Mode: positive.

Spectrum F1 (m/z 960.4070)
179.0702 100 C10H11O3+
197.0807 46 C10H13O4+
239.0913 17 C12H15O5+
167.1065 14 C10H15O2+
323.1121 11 C16H19O7+
161.0597 10 C10H9O2+
151.0753 8 C9H11O2+
341.1232 7 C16H21O8+
121.1013 7 C9H13+
221.0810 5 C12H13O4+
133.0648 4 C9H9O+
149.0962 4
93.0704 4
257.1011 4
109.0652 3
169.0857 3
81.0706 2
401.1451 2
177.0546 2
Tentative composition C44H66NO22+. Another ion of the same compound would help confirm this. Estimated probability 0.64. RT = 5.9 min

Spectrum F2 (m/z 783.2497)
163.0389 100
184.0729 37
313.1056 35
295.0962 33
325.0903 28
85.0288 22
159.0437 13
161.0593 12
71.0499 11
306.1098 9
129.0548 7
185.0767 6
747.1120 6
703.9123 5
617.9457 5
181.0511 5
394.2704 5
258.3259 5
Low-mass fragments fit 129.0548 C6H9O3+, 85.0288 C4H5O2+, 71.0499 C4H7O+. RT = 6.1 min

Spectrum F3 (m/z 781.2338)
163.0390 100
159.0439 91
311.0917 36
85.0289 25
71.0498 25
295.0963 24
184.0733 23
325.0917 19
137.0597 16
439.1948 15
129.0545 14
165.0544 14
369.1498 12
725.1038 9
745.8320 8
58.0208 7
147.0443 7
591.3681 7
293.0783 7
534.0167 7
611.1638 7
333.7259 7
Low-mass fragments fit 85.0289 C4H5O2+, 71.0498 C4H7O+. RT = 5.9 min

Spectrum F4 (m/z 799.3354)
441.2090 100 C20H34NaO9+
381.1150 48 C16H22NaO9+
203.0524 18 C6H12NaO6+
201.0520 13 C10H10NaO3+
363.1048 8 C16H20NaO8+
799.3353 8 C36H56NaO18+ precursor
219.0627 3
209.1150 3
C36H56NaO18+; most likely C36H56O18 as [M+Na]+. No structure assigned. Likely class: Prenol lipids. Estimated probability 0.88. RT = 5.8 min

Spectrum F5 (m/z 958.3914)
159.0440 100 C10H7O2+
325.1426 23 C20H21O4+
177.0543 12 C10H9O3+
179.0700 8 C10H11O3+
197.0808 7 C10H13O4+
149.0596 6 C9H9O2+
167.1070 4 C10H15O2+
239.0909 2
161.0594 2
C44H64NO22+; most likely C44H60O22 as [M+NH4]+. No structure assigned. Another ion of the same compound would help confirm this. Estimated probability 0.89. RT = 5.6 min

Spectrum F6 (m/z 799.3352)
441.2086 100 C20H34NaO9+
381.1150 33 C16H22NaO9+
163.0384 25 C9H7O3+
329.1012 22
367.1372 21 C16H24NaO8+
203.0523 12 C6H12NaO6+
799.3348 10 C36H56NaO18+ precursor
159.0438 9 C10H7O2+
311.0915 8 C18H15O5+
201.0519 8 C10H10NaO3+
325.0901 7 C13H18NaO8+
325.2187 5
77.0779 4
C36H56NaO18+; most likely C36H56O18 as [M+Na]+. No structure assigned. Likely class: Prenol lipids. Estimated probability 0.86. RT = 5.8 min

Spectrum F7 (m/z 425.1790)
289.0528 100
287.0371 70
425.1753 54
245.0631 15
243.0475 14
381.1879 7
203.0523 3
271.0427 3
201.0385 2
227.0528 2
Formula candidates: C19H30NaO9+ (92% of fragment height); C25H29O4S+ (91% of fragment height). RT = 6.1 min

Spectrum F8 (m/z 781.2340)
159.0440 100 C10H7O2+
163.0389 61 C9H7O3+
311.0912 24 C18H15O5+
85.0289 24 C4H5O2+
325.0919 19 C15H17O8+
71.0497 16 C4H7O+
165.0541 14 C9H9O3+
137.0598 11 C8H9O2+
295.0959 8 C18H15O4+
635.1697 6
129.0548 6 C6H9O3+
184.0725 5
97.0289 5 C5H5O2+
181.0489 5 C9H9O4+
147.0439 4 C9H7O2+
293.0801 4 C18H13O4+
305.1024 4
731.2877 3
732.1785 3
256.9594 3
Tentative composition C39H41O17+. Another ion of the same compound would help confirm this. Estimated probability 0.56. RT = 5.7 min

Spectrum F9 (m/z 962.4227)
161.0596 100 C10H9O2+
329.1745 60 C20H25O4+
179.0703 42 C10H11O3+
347.1854 6 C20H27O5+
803.1093 5
639.1169 4
898.6512 4
145.9732 3
170.9241 3
109.9345 3
143.9192 3
95.0858 3
C44H68NO22+; most likely C44H64O22 as [M+NH4]+. No structure assigned. Likely class: Prenol lipids. Another ion of the same compound would help confirm this. Estimated probability 0.89. RT = 5.9 min

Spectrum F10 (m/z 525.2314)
203.0524 100 C6H12NaO6+
345.2395 86 C20H34NaO3+
525.2294 61 C24H38NaO11+ precursor
275.1979 37 C16H28NaO2+
481.2408 34 C23H38NaO9+ (loss of CO2)
507.2205 23 C24H36NaO10+ (loss of H2O)
277.1771 10 C15H26NaO3+
463.2295 8 C23H36NaO8+ (loss of CH2O3)
347.2556 6 C20H36NaO3+
439.2295 4 C21H36NaO8+ (loss of C3H2O3)
163.0387 4
289.0519 2
C24H38NaO11+; most likely C24H38O11 as [M+Na]+. No structure assigned. This scan alone may not settle the call. Estimated probability 0.91. RT = 5.6 min

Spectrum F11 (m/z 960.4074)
179.0702 100 C10H11O3+
197.0807 48 C10H13O4+
239.0910 20 C12H15O5+
167.1066 14 C10H15O2+
323.1123 12 C16H19O7+
161.0596 12 C10H9O2+
341.1229 10 C16H21O8+
121.1014 8 C9H13+
151.0753 7 C9H11O2+
221.0807 5 C12H13O4+
257.1018 5 C12H17O6+
133.0649 4 C9H9O+
93.0705 4
169.0862 3
149.0958 3
109.0650 3
81.0705 2
401.1425 2
177.0545 2
C44H66NO22+; most likely C44H62O22 as [M+NH4]+. No structure assigned. Another ion of the same compound would help confirm this. Estimated probability 0.73. RT = 6.0 min

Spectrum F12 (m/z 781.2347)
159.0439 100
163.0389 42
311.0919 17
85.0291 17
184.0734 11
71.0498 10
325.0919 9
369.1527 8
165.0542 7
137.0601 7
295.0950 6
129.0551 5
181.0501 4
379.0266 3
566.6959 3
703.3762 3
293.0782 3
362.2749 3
Low-mass fragments fit 129.0551 C6H9O3+, 85.0291 C4H5O2+, 71.0498 C4H7O+. RT = 5.9 min

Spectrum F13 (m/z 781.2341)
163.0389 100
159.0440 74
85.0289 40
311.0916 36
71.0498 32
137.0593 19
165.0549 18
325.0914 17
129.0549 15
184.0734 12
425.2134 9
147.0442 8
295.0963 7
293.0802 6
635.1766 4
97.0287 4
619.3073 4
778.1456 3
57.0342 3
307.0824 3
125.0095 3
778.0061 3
Low-mass fragments fit 129.0549 C6H9O3+, 85.0289 C4H5O2+, 71.0498 C4H7O+. RT = 6.0 min

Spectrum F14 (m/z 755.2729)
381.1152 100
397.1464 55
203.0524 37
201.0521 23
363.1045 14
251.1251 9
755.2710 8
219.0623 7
Formula candidates: C33H48NaO18+ (98% of fragment height). If right, neutral C33H48O18, [M+Na]+. Assuming C33H48NaO18+: fragments: 397.1464 C17H26NaO9+, 381.1152 C16H22NaO9+, 363.1045 C16H20NaO8+, 251.1251 C12H20NaO4+, 219.0623 C10H12NaO4+, 203.0524 C6H12NaO6+, 201.0521 C10H10NaO3+. RT = 5.9 min

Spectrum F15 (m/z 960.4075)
329.1743 100 C20H25O4+
177.0546 17 C10H9O3+
159.0440 17 C10H7O2+
175.0388 14 C10H7O3+
179.0701 12 C10H11O3+
347.1852 8 C20H27O5+
161.0595 7 C10H9O2+
523.2347 7
505.2210 7 C30H33O7+
345.1687 5 C20H25O5+
123.1170 4
583.2524 3
327.1594 2
407.2043 2
389.1970 2
221.0813 2
Tentative composition C44H66NO22+. Estimated probability 0.51. RT = 5.8 min

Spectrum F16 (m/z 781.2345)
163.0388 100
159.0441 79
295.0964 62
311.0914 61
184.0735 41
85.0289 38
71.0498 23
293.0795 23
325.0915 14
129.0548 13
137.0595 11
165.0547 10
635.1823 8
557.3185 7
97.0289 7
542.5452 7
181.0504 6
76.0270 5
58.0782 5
Low-mass fragments fit 129.0548 C6H9O3+, 97.0289 C5H5O2+, 85.0289 C4H5O2+, 71.0498 C4H7O+. RT = 6.0 min

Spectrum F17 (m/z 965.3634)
965.3619 100 C44H62NaO22+ precursor
565.2239 20 C26H38NaO12+
609.2481 17
785.2895 12 C36H49O19+
905.3389 9 C42H58NaO20+ (loss of C2H4O2)
803.3013 9 C36H51O20+
607.2374 8
725.2668 7
385.4718 6
747.3214 6
549.2319 5
512.2485 5
585.3008 5
941.8902 5
677.3690 5
381.1097 5 C23H18NaO4+
140.9200 4
145.9180 4
C44H62NaO22+; most likely C44H62O22 as [M+Na]+. No structure assigned. Likely class: Prenol lipids. This scan alone may not settle the call. Estimated probability 0.91. RT = 5.8 min

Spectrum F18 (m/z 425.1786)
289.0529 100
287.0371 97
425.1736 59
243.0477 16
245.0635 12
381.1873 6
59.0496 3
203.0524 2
Formula candidates: C25H29O4S+ (87% of fragment height); C19H30NaO9+ (87% of fragment height). RT = 6.0 min

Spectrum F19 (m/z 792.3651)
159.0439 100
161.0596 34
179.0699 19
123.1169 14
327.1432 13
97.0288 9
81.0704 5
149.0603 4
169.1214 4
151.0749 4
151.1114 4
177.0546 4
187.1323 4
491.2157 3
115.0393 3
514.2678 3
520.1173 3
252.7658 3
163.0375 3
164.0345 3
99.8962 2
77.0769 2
Low-mass fragments fit 123.1169 C9H15+, 97.0288 C5H5O2+. RT = 5.5 min

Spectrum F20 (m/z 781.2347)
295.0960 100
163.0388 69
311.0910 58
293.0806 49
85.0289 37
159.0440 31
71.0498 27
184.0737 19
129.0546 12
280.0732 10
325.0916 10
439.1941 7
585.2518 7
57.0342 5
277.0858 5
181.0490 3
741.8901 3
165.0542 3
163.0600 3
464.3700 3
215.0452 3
Low-mass fragments fit 85.0289 C4H5O2+, 71.0498 C4H7O+. RT = 6.0 min

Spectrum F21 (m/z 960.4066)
159.0440 100 C10H7O2+
329.1743 49 C20H25O4+
161.0596 37 C10H9O2+
179.0700 21 C10H11O3+
345.1685 10 C20H25O5+
177.0539 6 C10H9O3+
347.1867 4
175.0393 4
327.1597 3
197.0809 3
167.1073 2
747.2021 2
Tentative composition C44H66NO22+. Estimated probability 0.51. RT = 5.8 min

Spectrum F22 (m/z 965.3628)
607.2354 100 C28H40NaO13+
441.1365 46 C18H26NaO11+
965.3578 23 C44H62NaO22+ precursor
381.1153 16 C16H22NaO9+
279.0839 13 C12H16NaO6+
261.0739 10 C12H14NaO5+
547.2199 6
203.0526 5 C6H12NaO6+
219.0631 3
445.1841 3
201.0517 2
427.1724 2
C44H62NaO22+; most likely C44H62O22 as [M+Na]+. No structure assigned. This scan alone may not settle the call. Estimated probability 0.81. RT = 6.0 min

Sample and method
Sample origin: Rotheca myricoides
Instrument: Orbitrap Fusion
Study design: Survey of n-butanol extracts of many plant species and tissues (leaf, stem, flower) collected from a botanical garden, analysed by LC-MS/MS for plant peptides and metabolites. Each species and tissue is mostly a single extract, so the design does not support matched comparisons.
Material: leaf
Setting: botanical garden, adult live plants
Project: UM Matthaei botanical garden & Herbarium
